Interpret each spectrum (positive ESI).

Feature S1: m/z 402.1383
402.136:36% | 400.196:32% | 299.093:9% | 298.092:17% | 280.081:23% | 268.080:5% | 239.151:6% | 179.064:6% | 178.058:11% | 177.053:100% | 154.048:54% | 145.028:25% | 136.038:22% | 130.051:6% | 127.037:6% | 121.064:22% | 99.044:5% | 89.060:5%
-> Peaks explained: 280.081 C13H14NO6+, 177.053 C10H9O3+, 154.048 C7H8NO3+, 145.028 C9H5O2+, 136.038 C7H6NO2+, 121.064 C8H9O+. Tentative composition C17H24NO10+. (p = 0.65). Elutes at 79 s.

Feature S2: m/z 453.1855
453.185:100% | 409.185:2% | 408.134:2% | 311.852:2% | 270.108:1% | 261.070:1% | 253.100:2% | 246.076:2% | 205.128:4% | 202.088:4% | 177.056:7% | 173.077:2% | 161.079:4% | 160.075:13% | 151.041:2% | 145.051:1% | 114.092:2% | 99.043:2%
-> Ion C21H29N2O9+, likely [M+H]+ of C21H28N2O9; structure open. This scan alone may not settle the call. (p = 0.90). Elutes at 80 s.
Ranked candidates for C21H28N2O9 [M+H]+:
CN(C)CCc1c[nH]c2ccc(OC3OC(COC(=O)CC(=O)O)C(O)C(O)C3O)cc12 (in silico) (10%)
CN(C)CCc1c[nH]c2cccc(OC3OC(COC(=O)CC(=O)O)C(O)C(O)C3O)c12 (in silico) (5%)
none of these (85%)

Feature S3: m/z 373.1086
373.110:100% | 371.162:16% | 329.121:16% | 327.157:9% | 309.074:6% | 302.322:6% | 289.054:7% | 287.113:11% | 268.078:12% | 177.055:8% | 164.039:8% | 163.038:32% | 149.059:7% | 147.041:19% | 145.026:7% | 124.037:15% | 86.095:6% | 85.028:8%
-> Low-mass fragments fit 86.095 C5H12N+, 85.028 C4H5O2+. Possible markers: 86.095 (leucine or isoleucine immonium). Elutes at 80 s.

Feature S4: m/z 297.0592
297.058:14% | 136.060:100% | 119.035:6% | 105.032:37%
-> Tentative composition C13H13O8+. This scan alone may not settle the call. Much of the strong signal is not assigned to this ion. Elutes at 81 s.

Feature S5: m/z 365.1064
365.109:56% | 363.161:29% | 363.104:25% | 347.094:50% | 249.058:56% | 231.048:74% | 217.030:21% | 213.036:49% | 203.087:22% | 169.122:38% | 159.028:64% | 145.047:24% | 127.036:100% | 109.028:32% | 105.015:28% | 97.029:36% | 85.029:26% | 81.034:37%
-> Losses from the precursor: H2O to 347.094. Low-mass fragments fit 85.029 C4H5O2+, 81.034 C5H5O+. Elutes at 81 s.

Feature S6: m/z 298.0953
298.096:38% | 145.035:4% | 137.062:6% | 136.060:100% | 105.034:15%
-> Fragments: 136.060 C5H6N5+, 105.034 C7H5O+. Likely 5'-methylthioadenosine, CSCC1OC(n2cnc3c(N)ncnc32)C(O)C1O (C11H15N5O3S, [M+H]+). (p = 0.78). Elutes at 82 s.
Ranked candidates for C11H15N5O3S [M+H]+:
5'-methylthioadenosine, CSCC1OC(n2cnc3c(N)ncnc32)C(O)C1O (78%)
none of these (22%)

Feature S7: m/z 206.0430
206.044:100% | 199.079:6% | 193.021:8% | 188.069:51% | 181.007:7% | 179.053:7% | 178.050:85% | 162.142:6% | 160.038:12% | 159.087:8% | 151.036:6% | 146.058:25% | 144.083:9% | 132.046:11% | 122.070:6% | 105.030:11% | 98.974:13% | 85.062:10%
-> Losses from the precursor: CH2O2 to 160.038. Peaks explained: 178.050 C9H8NO3+, 160.038 C9H6NO2+. Ion C10H8NO4+, likely [M+H]+ of C10H7NO4; structure open. (p = 0.87). Elutes at 82 s.
Ranked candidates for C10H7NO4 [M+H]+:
xanthurenic acid, O=C(O)c1cc(O)c2cccc(O)c2n1 (25%)
none of these (75%)

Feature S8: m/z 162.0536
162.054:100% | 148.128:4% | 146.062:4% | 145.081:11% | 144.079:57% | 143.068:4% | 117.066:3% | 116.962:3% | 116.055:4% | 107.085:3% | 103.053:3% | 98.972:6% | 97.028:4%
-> Peaks explained: 103.053 C8H7+, 97.028 C5H5O2+. Composition C9H8NO2+; not identified further. Elutes at 84 s.

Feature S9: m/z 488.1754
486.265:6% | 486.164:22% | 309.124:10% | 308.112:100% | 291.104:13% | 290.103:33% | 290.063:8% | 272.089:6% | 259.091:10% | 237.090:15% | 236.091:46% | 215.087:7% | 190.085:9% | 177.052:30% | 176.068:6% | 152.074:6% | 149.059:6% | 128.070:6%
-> Losses from the precursor: C6H12O6 to 308.112. Ion C21H30NO12+, likely [M+H]+ of C21H29NO12; structure open. This scan alone may not settle the call. (p = 0.81). Elutes at 86 s.

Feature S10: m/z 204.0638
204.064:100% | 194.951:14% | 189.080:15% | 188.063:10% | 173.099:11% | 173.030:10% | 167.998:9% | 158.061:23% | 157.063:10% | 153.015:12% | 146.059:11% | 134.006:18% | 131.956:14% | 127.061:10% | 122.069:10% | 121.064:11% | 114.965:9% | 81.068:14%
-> Assigned ions: 146.059 C9H8NO+, 121.064 C8H9O+. Tentative composition C11H10NO3+. Elutes at 86 s.

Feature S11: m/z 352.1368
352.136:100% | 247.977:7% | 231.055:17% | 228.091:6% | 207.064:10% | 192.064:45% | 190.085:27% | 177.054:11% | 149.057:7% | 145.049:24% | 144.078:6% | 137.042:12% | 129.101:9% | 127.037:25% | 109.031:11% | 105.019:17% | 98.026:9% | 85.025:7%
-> Losses from the precursor: C6H10O5 to 190.085, C8H13NO5 to 149.057. Peaks explained: 192.064 C10H10NO3+, 190.085 C11H12NO2+, 145.049 C6H9O4+, 127.037 C6H7O3+. Tentative composition C17H22NO7+. (p = 0.58). Elutes at 88 s.

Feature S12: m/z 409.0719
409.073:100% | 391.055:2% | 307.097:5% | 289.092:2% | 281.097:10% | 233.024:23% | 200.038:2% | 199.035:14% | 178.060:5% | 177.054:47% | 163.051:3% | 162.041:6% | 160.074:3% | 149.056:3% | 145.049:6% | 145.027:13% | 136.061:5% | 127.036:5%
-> Assigned ions: 233.024 C6H10NaO8+, 177.054 C10H9O3+. Ion C16H18NaO11+, likely [M+Na]+ of C16H18O11; structure open. (p = 0.81). Elutes at 88 s.
Ranked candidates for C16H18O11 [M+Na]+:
O-Feruloylgalactaric acid, COc1cc(C=CC(=O)OC(C(=O)O)C(O)C(O)C(O)C(=O)O)ccc1O (14%)
none of these (86%)

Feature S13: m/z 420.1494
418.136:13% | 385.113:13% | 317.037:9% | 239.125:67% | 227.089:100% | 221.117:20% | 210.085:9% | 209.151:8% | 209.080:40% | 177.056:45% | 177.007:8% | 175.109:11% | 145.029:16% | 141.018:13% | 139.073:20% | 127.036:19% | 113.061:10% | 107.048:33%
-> Losses from the precursor: H2O + NH3 to 385.113. Tentative composition C17H26NO11+. This scan alone may not settle the call. (p = 0.89). Elutes at 89 s.

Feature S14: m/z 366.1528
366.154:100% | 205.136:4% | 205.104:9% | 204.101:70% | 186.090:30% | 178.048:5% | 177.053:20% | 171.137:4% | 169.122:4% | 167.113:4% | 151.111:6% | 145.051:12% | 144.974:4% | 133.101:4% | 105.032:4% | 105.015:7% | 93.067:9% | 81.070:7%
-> Losses from the precursor: C6H10O5 to 204.101, C6H12O6 to 186.090. Fragments: 204.101 C12H14NO2+, 186.090 C12H12NO+. Tentative composition C18H24NO7+. (p = 0.55). Elutes at 90 s.
Ranked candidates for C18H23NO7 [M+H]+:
O=C(CCCc1c[nH]c2ccccc12)OC1OC(CO)C(O)C(O)C1O (18%)
none of these (82%)

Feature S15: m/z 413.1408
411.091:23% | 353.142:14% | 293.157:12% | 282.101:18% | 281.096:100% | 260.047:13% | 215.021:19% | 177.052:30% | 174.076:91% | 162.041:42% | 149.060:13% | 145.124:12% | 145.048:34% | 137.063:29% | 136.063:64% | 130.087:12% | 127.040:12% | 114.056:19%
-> Fragment formulas: 174.076 C8H8N5+, 162.041 C6H4N5O+, 149.060 C9H9O2+, 145.048 C6H9O4+. Tentatively N6-Threonylcarbamoyladenosine, CC(O)C(NC(=O)Nc1ncnc2c1ncn2C1OC(CO)C(O)C1O)C(=O)O (C15H20N6O8, [M+H]+). Likely class: Purine nucleosides. (p = 0.60). Elutes at 90 s.
Ranked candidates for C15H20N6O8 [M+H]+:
N6-Threonylcarbamoyladenosine, CC(O)C(NC(=O)Nc1ncnc2c1ncn2C1OC(CO)C(O)C1O)C(=O)O (60%)
CC(O)C(NC(=O)Nc1ncnc2c1ncn2C1(CO)OCC(O)C1O)C(=O)O (3%)
none of these (37%)

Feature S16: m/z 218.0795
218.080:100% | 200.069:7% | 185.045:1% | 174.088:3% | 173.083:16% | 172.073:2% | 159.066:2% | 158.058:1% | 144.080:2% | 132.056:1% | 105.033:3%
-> Losses from the precursor: H2O to 200.069, CH2O2 to 172.073. Assigned ions: 200.069 C12H10NO2+, 172.073 C11H10NO+, 158.058 C10H8NO+, 144.080 C10H10N+, 105.033 C7H5O+. Tentatively 2-(1-methyl-4-oxoquinolin-2-yl)acetic acid, Cn1c(CC(=O)O)cc(=O)c2ccccc21 (C12H11NO3, [M+H]+). Likely class: Quinolines and derivatives. (p = 0.56). Elutes at 92 s.
Ranked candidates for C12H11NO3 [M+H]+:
2-(1-methyl-4-oxoquinolin-2-yl)acetic acid, Cn1c(CC(=O)O)cc(=O)c2ccccc21 (56%)
2-(1-methyl-2-oxoquinolin-4-yl)acetic acid, Cn1c(=O)cc(CC(=O)O)c2ccccc21 (6%)
none of these (38%)

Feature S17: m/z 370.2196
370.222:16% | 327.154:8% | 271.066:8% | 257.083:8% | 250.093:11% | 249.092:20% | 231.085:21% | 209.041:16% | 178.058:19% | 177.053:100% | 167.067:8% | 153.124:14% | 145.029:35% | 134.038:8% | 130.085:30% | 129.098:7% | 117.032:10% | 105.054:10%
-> Fragments: 231.085 C10H15O6+, 177.053 C10H9O3+, 130.085 C6H12NO2+, 105.054 C4H9O3+. Tentative composition C19H32NO6+. (p = 0.58). Elutes at 93 s.

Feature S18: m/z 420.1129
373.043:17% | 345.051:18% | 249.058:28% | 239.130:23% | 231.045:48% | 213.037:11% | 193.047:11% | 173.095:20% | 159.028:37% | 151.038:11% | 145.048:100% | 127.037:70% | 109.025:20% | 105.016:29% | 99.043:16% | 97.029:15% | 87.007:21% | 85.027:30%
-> Peaks explained: 159.028 C6H7O5+, 145.048 C6H9O4+, 127.037 C6H7O3+, 85.027 C4H5O2+. Ion C16H22NO12+, likely [M+NH4]+ of C16H18O12; structure open. (p = 0.77). Elutes at 94 s.
Ranked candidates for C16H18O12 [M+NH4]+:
O=C(O)CC(=O)OCC1OC(Oc2ccc(C(=O)O)cc2O)C(O)C(O)C1O (in silico) (6%)
O=C(O)CC(=O)OCC1OC(Oc2ccc(O)cc2C(=O)O)C(O)C(O)C1O (in silico) (5%)
none of these (89%)

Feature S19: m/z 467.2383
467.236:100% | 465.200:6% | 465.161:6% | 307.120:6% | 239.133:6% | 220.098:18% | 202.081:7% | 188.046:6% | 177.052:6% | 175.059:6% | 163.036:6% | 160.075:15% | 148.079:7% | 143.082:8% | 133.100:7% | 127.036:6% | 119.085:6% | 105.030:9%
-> Low-mass fragments fit 133.100 C10H13+, 119.085 C9H11+. Elutes at 94 s.

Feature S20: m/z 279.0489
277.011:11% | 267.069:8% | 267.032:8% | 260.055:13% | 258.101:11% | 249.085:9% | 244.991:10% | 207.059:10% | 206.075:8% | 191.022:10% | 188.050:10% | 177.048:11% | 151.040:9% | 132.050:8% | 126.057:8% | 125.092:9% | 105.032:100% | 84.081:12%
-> Unknown. Elutes at 95 s.

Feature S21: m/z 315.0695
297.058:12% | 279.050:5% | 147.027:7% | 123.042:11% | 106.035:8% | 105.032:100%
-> Losses from the precursor: H2O to 297.058. Peaks explained: 297.058 C13H13O8+, 147.027 C5H7O5+, 105.032 C7H5O+. Tentatively 2-benzoyloxy-3,4,5-trihydroxyhexanedioic acid, O=C(OC(C(=O)O)C(O)C(O)C(O)C(=O)O)c1ccccc1 (C13H14O9, [M+H]+). (p = 0.64). Elutes at 96 s.
Ranked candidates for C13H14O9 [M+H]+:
2-benzoyloxy-3,4,5-trihydroxyhexanedioic acid, O=C(OC(C(=O)O)C(O)C(O)C(O)C(=O)O)c1ccccc1 (64%)
none of these (36%)

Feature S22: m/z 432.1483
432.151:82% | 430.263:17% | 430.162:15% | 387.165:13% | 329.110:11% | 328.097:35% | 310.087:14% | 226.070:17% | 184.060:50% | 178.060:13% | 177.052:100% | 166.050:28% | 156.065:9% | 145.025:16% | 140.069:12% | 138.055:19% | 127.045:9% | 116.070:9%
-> Low-mass fragments fit 138.055 C7H8NO2+, 116.070 C5H10NO2+. Formula candidates: C22H27ClN3O2S+, score 0.10. Elutes at 99 s.

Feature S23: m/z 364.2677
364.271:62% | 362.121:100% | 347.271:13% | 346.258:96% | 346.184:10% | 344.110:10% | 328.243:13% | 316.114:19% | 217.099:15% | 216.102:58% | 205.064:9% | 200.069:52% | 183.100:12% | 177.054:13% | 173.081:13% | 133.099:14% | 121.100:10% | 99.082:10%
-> Losses from the precursor: H2O to 346.258. Low-mass fragments fit 121.100 C9H13+. Elutes at 99 s.

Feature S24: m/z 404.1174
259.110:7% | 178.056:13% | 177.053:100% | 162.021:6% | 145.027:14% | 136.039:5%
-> Assigned ions: 177.053 C10H9O3+, 145.027 C9H5O2+. Likely O-Feruloylgalactaric acid, COc1cc(C=CC(=O)OC(C(=O)O)C(O)C(O)C(O)C(=O)O)ccc1O (C16H18O11, [M+NH4]+). (p = 0.81). Elutes at 100 s.
Ranked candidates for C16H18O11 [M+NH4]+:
O-Feruloylgalactaric acid, COc1cc(C=CC(=O)OC(C(=O)O)C(O)C(O)C(O)C(=O)O)ccc1O (81%)
none of these (19%)

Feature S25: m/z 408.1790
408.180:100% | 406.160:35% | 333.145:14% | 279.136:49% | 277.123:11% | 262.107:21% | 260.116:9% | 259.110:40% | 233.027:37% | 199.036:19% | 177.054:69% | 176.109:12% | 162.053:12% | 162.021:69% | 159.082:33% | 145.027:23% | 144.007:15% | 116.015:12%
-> Losses from the precursor: C2H5NO2 to 333.145, C5H7NO3 to 279.136. Fragment formulas: 279.136 C11H23N2O4S+, 259.110 C11H19N2O3S+, 177.054 C10H9O3+, 162.021 C5H8NO3S+, 159.082 C8H15OS+, 145.027 C9H5O2+. Tentatively CCCC(CCO)SCC(NC(=O)CCC(N)C(=O)O)C(=O)NCC(=O)O or a related isomer (C16H29N3O7S, [M+H]+). Likely class: Carboxylic acids and derivatives. (p = 0.51). Elutes at 101 s.
Ranked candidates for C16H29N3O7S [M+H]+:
CCCC(CCO)SCC(NC(=O)CCC(N)C(=O)O)C(=O)NCC(=O)O (23%)
none of these (77%)

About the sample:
Organism: Citrus sinensis
MS platform: maXis 4G
Preparation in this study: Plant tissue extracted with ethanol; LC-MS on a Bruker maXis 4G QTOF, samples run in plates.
This injection: hlb disease rating: 3.5; genotype: rootstock: Cleopatra Mandarin; strain: Temple; material: Roots
Study: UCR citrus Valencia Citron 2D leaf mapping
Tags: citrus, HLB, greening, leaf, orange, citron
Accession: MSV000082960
